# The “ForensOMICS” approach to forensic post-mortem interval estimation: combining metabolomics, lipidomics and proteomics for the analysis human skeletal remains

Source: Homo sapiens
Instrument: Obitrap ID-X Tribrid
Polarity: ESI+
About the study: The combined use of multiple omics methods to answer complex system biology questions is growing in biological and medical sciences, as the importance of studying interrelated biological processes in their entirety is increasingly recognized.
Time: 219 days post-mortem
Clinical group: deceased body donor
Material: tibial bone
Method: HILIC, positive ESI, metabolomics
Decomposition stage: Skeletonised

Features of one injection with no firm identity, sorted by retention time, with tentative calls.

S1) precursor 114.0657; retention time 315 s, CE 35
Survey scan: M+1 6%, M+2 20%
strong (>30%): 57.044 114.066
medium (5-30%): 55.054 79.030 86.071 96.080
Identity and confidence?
C4H8N3O+; most likely C4H7N3O as [M+H]+. No structure assigned. Estimated probability 0.83.
Possible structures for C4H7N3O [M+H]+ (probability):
Creatinine, CN1CC(=O)NC1=N (34%)
3-methyl-2,5-dihydro-1H-1,2,4-triazin-6-one, CC1=NCC(=O)NN1 (5%)
something else (61%)
Annotated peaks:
114.066 = precursor
86.071 = C3H8N3+ (CO lost)
57.044 = C2H5N2+ (C2H3NO lost)

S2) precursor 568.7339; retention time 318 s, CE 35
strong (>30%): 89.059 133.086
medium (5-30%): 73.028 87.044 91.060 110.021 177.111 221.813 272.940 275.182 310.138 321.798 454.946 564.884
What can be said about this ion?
Unassigned. The spectrum may be mixed.

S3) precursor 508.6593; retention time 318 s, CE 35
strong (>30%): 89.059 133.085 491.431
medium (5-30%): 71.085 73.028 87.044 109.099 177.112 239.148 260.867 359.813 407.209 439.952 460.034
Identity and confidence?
No annotation. The spectrum may be mixed.
